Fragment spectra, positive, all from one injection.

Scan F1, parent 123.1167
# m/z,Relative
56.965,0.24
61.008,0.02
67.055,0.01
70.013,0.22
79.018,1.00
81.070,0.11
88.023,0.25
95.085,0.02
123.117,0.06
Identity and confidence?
Ion formula probably C9H15+. Some main peaks are unassigned, so the spectrum may be mixed. Observed at 4.4 min.

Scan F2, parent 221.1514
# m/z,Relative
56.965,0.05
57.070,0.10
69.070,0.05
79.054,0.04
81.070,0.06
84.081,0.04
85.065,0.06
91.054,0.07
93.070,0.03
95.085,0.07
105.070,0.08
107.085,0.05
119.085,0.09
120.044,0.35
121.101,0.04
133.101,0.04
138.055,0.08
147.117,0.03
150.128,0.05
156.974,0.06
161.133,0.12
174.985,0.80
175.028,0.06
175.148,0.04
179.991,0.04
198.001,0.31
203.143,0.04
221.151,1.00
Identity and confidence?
Composition C12H22NaO2+; not identified further. This ion alone may not settle the call. Observed at 4.4 min.

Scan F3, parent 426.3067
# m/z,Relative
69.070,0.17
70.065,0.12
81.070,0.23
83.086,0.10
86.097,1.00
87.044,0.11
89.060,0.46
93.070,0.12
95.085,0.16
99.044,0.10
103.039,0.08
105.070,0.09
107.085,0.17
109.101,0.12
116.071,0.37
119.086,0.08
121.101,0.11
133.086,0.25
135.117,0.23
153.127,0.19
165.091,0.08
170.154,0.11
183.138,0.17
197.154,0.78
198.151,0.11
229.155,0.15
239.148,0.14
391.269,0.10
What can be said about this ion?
Ion formula probably C20H44NO8+. A better scan would help confirm this. Confidence 0.80. Observed at 4.4 min.
Peak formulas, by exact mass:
69.070 = C5H9+
81.070 = C6H9+
83.086 = C6H11+
87.044 = C4H7O2+
89.060 = C4H9O2+
93.070 = C7H9+
95.085 = C7H11+
99.044 = C5H7O2+
103.039 = C4H7O3+
105.070 = C8H9+
107.085 = C8H11+
109.101 = C8H13+
119.086 = C9H11+
121.101 = C9H13+
135.117 = C10H15+
153.127 = C10H17O+
165.091 = C10H13O2+
170.154 = C10H20NO+
183.138 = C11H19O2+
197.154 = C12H21O2+
239.148 = C10H23O6+
391.269 = C20H39O7+ (loss of H2O + NH3)

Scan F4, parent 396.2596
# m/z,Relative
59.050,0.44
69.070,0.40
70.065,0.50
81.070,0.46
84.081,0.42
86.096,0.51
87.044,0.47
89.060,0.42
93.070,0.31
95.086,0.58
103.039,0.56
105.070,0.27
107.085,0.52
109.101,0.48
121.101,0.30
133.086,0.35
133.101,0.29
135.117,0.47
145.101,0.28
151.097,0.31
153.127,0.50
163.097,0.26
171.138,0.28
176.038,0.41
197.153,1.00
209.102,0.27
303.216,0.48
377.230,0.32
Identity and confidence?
Ranked ion formulas (unconfirmed): C18H38NO8+ (score 0.51, explains 91%). Under C18H38NO8+: assigned ions: 303.216 C16H31O5+, 209.102 C8H17O6+, 197.153 C12H21O2+, 171.138 C10H19O2+, 163.097 C7H15O4+, 153.127 C10H17O+, 151.097 C6H15O4+, 145.101 C11H13+, 135.117 C10H15+, 121.101 C9H13+, 109.101 C8H13+, 107.085 C8H11+, 105.070 C8H9+, 103.039 C4H7O3+, 95.086 C7H11+, 93.070 C7H9+, 89.060 C4H9O2+, 87.044 C4H7O2+, 81.070 C6H9+, 69.070 C5H9+, 59.050 C3H7O+. Observed at 4.4 min.

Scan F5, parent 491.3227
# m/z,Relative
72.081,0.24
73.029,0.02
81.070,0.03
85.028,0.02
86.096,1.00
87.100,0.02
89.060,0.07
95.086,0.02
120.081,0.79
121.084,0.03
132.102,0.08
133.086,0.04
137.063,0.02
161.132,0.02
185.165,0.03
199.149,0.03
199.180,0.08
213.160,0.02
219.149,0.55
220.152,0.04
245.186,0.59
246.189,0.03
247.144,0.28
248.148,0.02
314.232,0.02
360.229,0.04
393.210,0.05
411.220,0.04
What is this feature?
Likely formula C26H42N4O5 ([M+H]+, ion C26H43N4O5+). Likely class: Polypeptides. Confidence 0.90. Observed at 4.5 min.
Peak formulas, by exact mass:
72.081 = C4H10N+
86.096 = C5H12N+
120.081 = C8H10N+
132.102 = C6H14NO2+
199.180 = C11H23N2O+
219.149 = C13H19N2O+
245.186 = C12H25N2O3+
247.144 = C14H19N2O2+

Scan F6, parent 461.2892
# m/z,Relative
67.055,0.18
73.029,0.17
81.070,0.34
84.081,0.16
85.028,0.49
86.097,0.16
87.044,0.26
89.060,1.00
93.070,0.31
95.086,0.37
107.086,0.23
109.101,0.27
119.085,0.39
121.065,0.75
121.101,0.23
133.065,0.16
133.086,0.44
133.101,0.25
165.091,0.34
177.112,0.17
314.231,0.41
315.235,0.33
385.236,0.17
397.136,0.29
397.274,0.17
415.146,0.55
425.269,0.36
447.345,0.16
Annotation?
Losses from the precursor: 2 H2O to 425.269, CH2O2 + H2O to 397.274. By mass alone: 121.101 C9H13+, 119.085 C9H11+, 109.101 C8H13+, 107.086 C8H11+, 95.086 C7H11+, 93.070 C7H9+, 89.060 C4H9O2+, 87.044 C4H7O2+, 86.097 C5H12N+, 85.028 C4H5O2+, 84.081 C5H10N+, 81.070 C6H9+, 73.029 C3H5O2+, 67.055 C5H7+. Observed at 4.5 min.

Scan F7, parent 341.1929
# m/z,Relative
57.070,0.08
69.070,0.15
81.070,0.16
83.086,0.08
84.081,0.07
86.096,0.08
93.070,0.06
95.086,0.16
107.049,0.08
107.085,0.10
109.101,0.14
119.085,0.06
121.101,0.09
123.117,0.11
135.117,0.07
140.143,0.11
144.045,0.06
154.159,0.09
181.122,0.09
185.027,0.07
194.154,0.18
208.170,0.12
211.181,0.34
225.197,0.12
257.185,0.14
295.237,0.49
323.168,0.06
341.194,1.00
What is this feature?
By mass alone: 140.143 C9H18N+, 135.117 C10H15+, 123.117 C9H15+, 121.101 C9H13+, 119.085 C9H11+, 109.101 C8H13+, 107.085 C8H11+, 107.049 C7H7O+, 95.086 C7H11+, 93.070 C7H9+, 86.096 C5H12N+, 84.081 C5H10N+, 83.086 C6H11+, 81.070 C6H9+, 69.070 C5H9+, 57.070 C4H9+. Observed at 4.5 min.

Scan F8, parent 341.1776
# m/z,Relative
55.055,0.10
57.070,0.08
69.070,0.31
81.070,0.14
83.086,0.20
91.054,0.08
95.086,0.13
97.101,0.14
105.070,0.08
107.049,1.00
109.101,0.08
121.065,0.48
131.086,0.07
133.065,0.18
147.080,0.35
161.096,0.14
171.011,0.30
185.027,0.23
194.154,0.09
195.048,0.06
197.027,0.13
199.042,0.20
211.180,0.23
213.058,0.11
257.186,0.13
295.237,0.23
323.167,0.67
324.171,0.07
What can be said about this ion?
Ion formula probably C18H29O4S+. Confidence 0.76. Observed at 4.5 min.
Peak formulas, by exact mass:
55.055 = C4H7+
57.070 = C4H9+
69.070 = C5H9+
81.070 = C6H9+
83.086 = C6H11+
91.054 = C7H7+
95.086 = C7H11+
97.101 = C7H13+
105.070 = C8H9+
107.049 = C7H7O+
109.101 = C8H13+
121.065 = C8H9O+
131.086 = C10H11+
133.065 = C9H9O+
147.080 = C10H11O+
161.096 = C11H13O+
171.011 = C7H7O3S+
185.027 = C8H9O3S+
195.048 = C10H11O2S+
197.027 = C9H9O3S+
199.042 = C9H11O3S+
213.058 = C10H13O3S+
323.167 = C18H27O3S+ (loss of H2O)

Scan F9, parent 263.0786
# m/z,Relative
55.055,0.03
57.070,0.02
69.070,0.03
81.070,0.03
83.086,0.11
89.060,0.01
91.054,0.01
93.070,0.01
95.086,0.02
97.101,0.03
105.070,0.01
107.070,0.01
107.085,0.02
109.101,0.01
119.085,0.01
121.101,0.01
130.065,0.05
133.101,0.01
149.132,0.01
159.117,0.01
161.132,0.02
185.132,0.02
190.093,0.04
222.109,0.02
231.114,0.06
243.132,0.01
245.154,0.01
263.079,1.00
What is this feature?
By mass alone: 130.065 C9H8N+, 109.101 C8H13+, 107.085 C8H11+, 107.070 C4H11O3+, 105.070 C8H9+, 97.101 C7H13+, 95.086 C7H11+, 93.070 C7H9+, 91.054 C7H7+, 89.060 C4H9O2+, 83.086 C6H11+, 81.070 C6H9+, 69.070 C5H9+, 57.070 C4H9+, 55.055 C4H7+. Observed at 4.5 min.

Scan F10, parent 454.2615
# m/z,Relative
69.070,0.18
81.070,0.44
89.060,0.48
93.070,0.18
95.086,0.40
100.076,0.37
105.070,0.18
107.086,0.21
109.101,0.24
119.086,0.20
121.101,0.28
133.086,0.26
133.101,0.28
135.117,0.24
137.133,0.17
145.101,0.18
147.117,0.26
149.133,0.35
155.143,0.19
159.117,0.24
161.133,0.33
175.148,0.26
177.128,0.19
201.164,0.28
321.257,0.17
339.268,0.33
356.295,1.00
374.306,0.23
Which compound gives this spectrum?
Losses from the precursor: SO3 to 374.306. Ranked ion formulas (unconfirmed): C24H40NO5S+ (score 0.85, explains 95%). Under C24H40NO5S+: fragments: 374.306 C24H40NO2+, 356.295 C24H38NO+, 201.164 C15H21+, 177.128 C12H17O+, 175.148 C13H19+, 161.133 C12H17+, 159.117 C12H15+, 155.143 C10H19O+, 149.133 C11H17+, 147.117 C11H15+, 145.101 C11H13+, 137.133 C10H17+, 135.117 C10H15+, 121.101 C9H13+, 119.086 C9H11+, 109.101 C8H13+, 107.086 C8H11+, 105.070 C8H9+, 100.076 C5H10NO+, 95.086 C7H11+, 93.070 C7H9+, 81.070 C6H9+, 69.070 C5H9+. Observed at 4.5 min.

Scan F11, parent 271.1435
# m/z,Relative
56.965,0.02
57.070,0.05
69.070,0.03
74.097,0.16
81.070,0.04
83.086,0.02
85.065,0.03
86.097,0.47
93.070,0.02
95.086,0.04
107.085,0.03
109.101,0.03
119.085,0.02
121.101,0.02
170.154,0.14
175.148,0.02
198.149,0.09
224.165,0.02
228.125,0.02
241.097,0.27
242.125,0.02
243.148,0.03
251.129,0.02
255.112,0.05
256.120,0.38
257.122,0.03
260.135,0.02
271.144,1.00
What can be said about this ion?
Ion formula probably C16H19N2O2+. This ion alone may not settle the call. Confidence 0.89. Observed at 4.6 min.
Peak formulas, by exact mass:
57.070 = C4H9+
69.070 = C5H9+
74.097 = C4H12N+
81.070 = C6H9+
83.086 = C6H11+
85.065 = C5H9O+
86.097 = C5H12N+
93.070 = C7H9+
95.086 = C7H11+
107.085 = C8H11+
109.101 = C8H13+
175.148 = C13H19+ (loss of C3N2O2)
241.097 = C14H13N2O2+ (loss of C2H6)
255.112 = C15H15N2O2+ (loss of CH4)
256.120 = C15H16N2O2+•
271.144 = precursor

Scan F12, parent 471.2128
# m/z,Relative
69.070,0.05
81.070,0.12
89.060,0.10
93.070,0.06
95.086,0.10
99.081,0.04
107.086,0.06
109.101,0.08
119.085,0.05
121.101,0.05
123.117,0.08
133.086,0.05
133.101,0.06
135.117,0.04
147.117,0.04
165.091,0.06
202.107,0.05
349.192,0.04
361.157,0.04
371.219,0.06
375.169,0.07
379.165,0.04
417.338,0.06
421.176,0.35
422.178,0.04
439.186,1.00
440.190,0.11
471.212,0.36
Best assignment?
Ion formula probably C25H31N2O7+. Confidence 0.83. Observed at 4.7 min.
Peak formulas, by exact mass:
69.070 = C5H9+
81.070 = C6H9+
93.070 = C7H9+
95.086 = C7H11+
107.086 = C8H11+
109.101 = C8H13+
119.085 = C9H11+
121.101 = C9H13+
123.117 = C9H15+
165.091 = C10H13O2+
202.107 = C9H16NO4+
361.157 = C22H21N2O3+
375.169 = C23H23N2O3+ (loss of C2H8O4)
421.176 = C24H25N2O5+ (loss of CH6O2)
439.186 = C24H27N2O6+ (loss of CH4O)
471.212 = precursor

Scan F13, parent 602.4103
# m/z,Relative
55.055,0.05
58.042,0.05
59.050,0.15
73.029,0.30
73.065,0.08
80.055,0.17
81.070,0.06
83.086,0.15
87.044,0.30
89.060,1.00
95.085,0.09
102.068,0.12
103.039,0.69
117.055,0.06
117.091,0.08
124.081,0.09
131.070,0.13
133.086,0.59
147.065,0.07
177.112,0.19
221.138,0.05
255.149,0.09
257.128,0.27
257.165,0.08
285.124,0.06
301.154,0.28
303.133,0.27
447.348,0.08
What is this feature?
Ion formula probably C28H60NO12+. Confidence 0.61. Observed at 4.7 min.
Peak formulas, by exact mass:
55.055 = C4H7+
59.050 = C3H7O+
73.029 = C3H5O2+
73.065 = C4H9O+
81.070 = C6H9+
83.086 = C6H11+
87.044 = C4H7O2+
89.060 = C4H9O2+
95.085 = C7H11+
103.039 = C4H7O3+
117.055 = C5H9O3+
117.091 = C6H13O2+
131.070 = C6H11O3+
147.065 = C6H11O4+
177.112 = C8H17O4+
221.138 = C10H21O5+

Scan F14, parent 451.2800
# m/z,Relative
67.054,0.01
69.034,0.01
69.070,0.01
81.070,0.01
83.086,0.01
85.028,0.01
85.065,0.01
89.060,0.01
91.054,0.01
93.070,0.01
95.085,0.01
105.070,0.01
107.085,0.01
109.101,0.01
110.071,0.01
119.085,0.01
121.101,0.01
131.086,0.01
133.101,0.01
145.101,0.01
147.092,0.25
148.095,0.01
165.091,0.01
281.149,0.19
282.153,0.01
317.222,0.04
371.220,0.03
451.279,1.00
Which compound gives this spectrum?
By mass alone: 147.092 C9H11N2+, 95.085 C7H11+, 81.070 C6H9+. Ranked ion formulas (unconfirmed): C24H39N2O6+ (score 0.48, explains 90%). Observed at 4.7 min.

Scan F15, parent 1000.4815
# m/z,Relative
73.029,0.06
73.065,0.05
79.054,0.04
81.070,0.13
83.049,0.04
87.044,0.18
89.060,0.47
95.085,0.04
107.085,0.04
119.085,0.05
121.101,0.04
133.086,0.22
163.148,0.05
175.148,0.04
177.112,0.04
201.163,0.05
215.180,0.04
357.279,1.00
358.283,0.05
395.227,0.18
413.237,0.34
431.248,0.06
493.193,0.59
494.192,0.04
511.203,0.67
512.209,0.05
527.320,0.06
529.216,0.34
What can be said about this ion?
By mass alone: 119.085 C9H11+, 89.060 C4H9O2+, 87.044 C4H7O2+, 81.070 C6H9+, 73.029 C3H5O2+. Observed at 4.7 min.

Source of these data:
Organism: Homo sapiens
Acquired on: Q Exactive
Study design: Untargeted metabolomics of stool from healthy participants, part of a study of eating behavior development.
Extract: ethanol-water (9:1)
Material: stool
Clinical group: healthy
Method: C18 RP-UHPLC, Q Exactive, positive mode
Project: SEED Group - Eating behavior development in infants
Tags: Metabolomics
Accession: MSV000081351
